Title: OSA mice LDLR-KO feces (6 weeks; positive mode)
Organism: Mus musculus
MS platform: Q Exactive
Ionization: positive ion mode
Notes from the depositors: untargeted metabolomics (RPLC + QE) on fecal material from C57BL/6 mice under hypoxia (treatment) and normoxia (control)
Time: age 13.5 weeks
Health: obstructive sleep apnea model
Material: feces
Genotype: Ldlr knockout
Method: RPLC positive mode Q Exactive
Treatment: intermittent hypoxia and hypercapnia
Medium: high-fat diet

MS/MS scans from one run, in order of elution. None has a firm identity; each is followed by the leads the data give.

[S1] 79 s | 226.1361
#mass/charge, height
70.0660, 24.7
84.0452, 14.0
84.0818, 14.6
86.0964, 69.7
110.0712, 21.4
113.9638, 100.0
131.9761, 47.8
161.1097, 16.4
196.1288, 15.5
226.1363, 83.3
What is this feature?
Small ions: 86.0964 C5H12N+, 84.0818 C5H10N+, 70.0660 C4H8N+. Possible markers: 86.0964 (leucine or isoleucine immonium), 70.0660 (proline immonium). Formula: undetermined. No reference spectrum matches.

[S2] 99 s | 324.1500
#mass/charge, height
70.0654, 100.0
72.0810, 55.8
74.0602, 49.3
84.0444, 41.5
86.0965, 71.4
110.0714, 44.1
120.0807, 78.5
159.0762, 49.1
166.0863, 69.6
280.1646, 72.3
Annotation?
Small ions: 159.0762 C6H11N2O3+, 120.0807 C8H10N+, 86.0965 C5H12N+, 84.0444 C4H6NO+, 74.0602 C3H8NO+, 72.0810 C4H10N+, 70.0654 C4H8N+. Possible markers: 120.0807 (phenylalanine immonium), 86.0965 (leucine or isoleucine immonium), 84.0444 (glutamate or glutamine fragment). Formula: undetermined. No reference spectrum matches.

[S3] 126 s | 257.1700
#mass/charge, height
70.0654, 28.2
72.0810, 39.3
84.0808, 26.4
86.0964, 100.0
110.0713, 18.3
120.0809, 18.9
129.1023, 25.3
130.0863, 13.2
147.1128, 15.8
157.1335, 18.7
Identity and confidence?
Small ions: 86.0964 C5H12N+, 84.0808 C5H10N+, 72.0810 C4H10N+, 70.0654 C4H8N+. Possible markers: 86.0964 (leucine or isoleucine immonium), 84.0808 (lysine or pipecolate immonium), 70.0654 (proline immonium). Formula: undetermined. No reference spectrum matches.

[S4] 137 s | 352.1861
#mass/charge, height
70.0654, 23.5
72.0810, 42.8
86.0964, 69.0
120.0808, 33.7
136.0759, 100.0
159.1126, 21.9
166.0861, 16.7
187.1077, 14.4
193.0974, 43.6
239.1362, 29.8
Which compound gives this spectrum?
[M+H]+ of C17H25N3O5; a weak lead is Gly-Tyr-Ile, CCC(C)C(NC(=O)C(Cc1ccc(O)cc1)NC(=O)CN)C(=O)O or something close to it. (p = 0.52).
Annotated peaks: 70.0654: C4H8N+; 72.0810: C4H10N+; 86.0964: C5H12N+; 120.0808: C8H10N+; 136.0759: C8H10NO+; 159.1126: C7H15N2O2+ (loss of C10H11NO3); 166.0861: C9H12NO2+ (loss of C8H14N2O3); 187.1077: C8H15N2O3+ (loss of C9H11NO2); 193.0974: C10H13N2O2+ (loss of C7H13NO3)
Chance of each structure for C17H25N3O5 [M+H]+: Gly-Tyr-Ile, CCC(C)C(NC(=O)C(Cc1ccc(O)cc1)NC(=O)CN)C(=O)O 8%; Gly-Tyr-Leu, CC(C)CC(NC(=O)C(Cc1ccc(O)cc1)NC(=O)CN)C(=O)O 5%; Gly-Leu-Tyr, CC(C)CC(NC(=O)CN)C(=O)NC(Cc1ccc(O)cc1)C(=O)O 4%; none of these 83%

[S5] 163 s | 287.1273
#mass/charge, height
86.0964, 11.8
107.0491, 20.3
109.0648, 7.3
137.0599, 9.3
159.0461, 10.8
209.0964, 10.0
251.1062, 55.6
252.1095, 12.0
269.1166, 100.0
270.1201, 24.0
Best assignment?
Neutral losses: H2O to 269.1166, 2 H2O to 251.1062. Small ions: 86.0964 C5H12N+. Formula: undetermined. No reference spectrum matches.

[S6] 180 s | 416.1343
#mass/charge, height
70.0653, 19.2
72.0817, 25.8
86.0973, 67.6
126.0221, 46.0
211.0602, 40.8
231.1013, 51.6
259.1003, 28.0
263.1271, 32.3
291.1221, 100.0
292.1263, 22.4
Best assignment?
C18H26NO8S+; most likely C18H25NO8S as [M+H]+. No structure assigned. (p = 0.76).
Annotated peaks: 70.0653: C4H8N+; 72.0817: C4H10N+; 86.0973: C5H12N+; 126.0221: C2H8NO3S+; 211.0602: C10H11O5+; 231.1013: C14H15O3+ (loss of C4H11NO5S); 259.1003: C12H19O4S+ (loss of C6H7NO4); 263.1271: C15H19O4+ (loss of C3H7NO4S); 291.1221: C16H19O5+ (loss of C2H7NO3S)
Chance of each structure for C18H25NO8S [M+H]+: COC1=C(OC)C(=O)C(CC=C(C)CCC(=O)NCCS(=O)(=O)O)=C(C)C1=O (in silico) 21%; none of these 79%

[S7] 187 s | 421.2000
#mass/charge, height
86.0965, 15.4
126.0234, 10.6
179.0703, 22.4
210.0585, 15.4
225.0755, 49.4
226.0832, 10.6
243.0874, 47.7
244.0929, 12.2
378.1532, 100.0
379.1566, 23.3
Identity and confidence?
Small ions: 86.0965 C5H12N+. Possible markers: 86.0965 (leucine or isoleucine immonium). Formula: undetermined. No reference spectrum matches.

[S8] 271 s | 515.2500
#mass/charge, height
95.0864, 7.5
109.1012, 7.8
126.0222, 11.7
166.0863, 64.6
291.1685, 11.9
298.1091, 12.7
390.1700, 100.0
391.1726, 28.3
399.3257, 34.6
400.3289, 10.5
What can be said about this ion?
Small ions: 109.1012 C8H13+, 95.0864 C7H11+. Formula: undetermined. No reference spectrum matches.

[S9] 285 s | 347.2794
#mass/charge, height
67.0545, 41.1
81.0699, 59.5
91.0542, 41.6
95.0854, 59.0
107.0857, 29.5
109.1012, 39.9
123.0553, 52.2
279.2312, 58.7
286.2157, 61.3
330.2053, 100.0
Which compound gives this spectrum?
C19H39O5+; most likely C19H38O5 as [M+H]+. No structure assigned. Likely class: Fatty Acyls. (p = 0.92).
Annotated peaks: 67.0545: C5H7+; 81.0699: C6H9+; 91.0542: C7H7+; 95.0854: C7H11+; 107.0857: C8H11+; 109.1012: C8H13+; 279.2312: C18H31O2+ (loss of CH8O3)
Chance of each structure for C19H38O5 [M+H]+: methyl (9S,12S,13S)-9,12,13-trihydroxyoctadecanoate, CCCCCC(O)C(O)CCC(O)CCCCCCCC(=O)OC 30%; methyl 9,10,13-trihydroxyoctadecanoate, CCCCCC(O)CCC(O)C(O)CCCCCCCC(=O)OC 5%; methyl 9,10,12-trihydroxyoctadecanoate, CCCCCCC(O)CC(O)C(O)CCCCCCCC(=O)OC 3%; CCCCCC(O)C(O)CC(O)CCCCCCCCC(=O)OC (in silico) 3%; none of these 59%

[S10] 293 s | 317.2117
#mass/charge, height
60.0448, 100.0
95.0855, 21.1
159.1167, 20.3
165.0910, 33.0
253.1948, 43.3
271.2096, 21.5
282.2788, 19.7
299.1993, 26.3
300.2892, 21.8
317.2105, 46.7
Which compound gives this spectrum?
C20H29O3+; most likely C20H28O3 as [M+H]+. No structure assigned. (p = 0.80).
Annotated peaks: 95.0855: C7H11+; 159.1167: C12H15+ (loss of C8H14O3); 165.0910: C10H13O2+ (loss of C10H16O); 253.1948: C19H25+ (loss of CH2O2 + H2O); 299.1993: C20H27O2+ (loss of H2O); 317.2105: C20H29O3+ precursor
Chance of each structure for C20H28O3 [M+H]+: CC(C)(O)c1ccc2c(c1)CCC1C(C)(C(=O)O)CCCC21C 19%; CC(C)c1ccc2c(c1)C(O)CC1C(C)(C(=O)O)CCCC21C 13%; hydroxyretinoate, CC(C=CC1=C(C)C(O)CCC1(C)C)=CC=CC(C)=CC(=O)O 8%; 12-hydroxy-kaura-9(11),16-dien-18-oic acid, C=C1CC23CCC4C(C)(C(=O)O)CCCC4(C)C2=CC(O)C1C3 8%; CC1(C(=O)O)CCCC2(C)C3=CCC4CC3(C=C4CO)CCC12 4%; none of these 48%

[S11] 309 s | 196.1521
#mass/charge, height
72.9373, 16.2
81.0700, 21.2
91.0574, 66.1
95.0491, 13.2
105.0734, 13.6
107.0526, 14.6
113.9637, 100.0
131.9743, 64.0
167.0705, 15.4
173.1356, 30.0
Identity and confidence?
Formula: undetermined. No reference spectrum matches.

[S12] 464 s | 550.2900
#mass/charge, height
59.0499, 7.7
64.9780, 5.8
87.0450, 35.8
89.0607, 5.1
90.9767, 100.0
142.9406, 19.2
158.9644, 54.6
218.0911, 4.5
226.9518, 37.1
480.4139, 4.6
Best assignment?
Small ions: 89.0607 C4H9O2+, 87.0450 C4H7O2+, 59.0499 C3H7O+. Formula: undetermined. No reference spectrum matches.
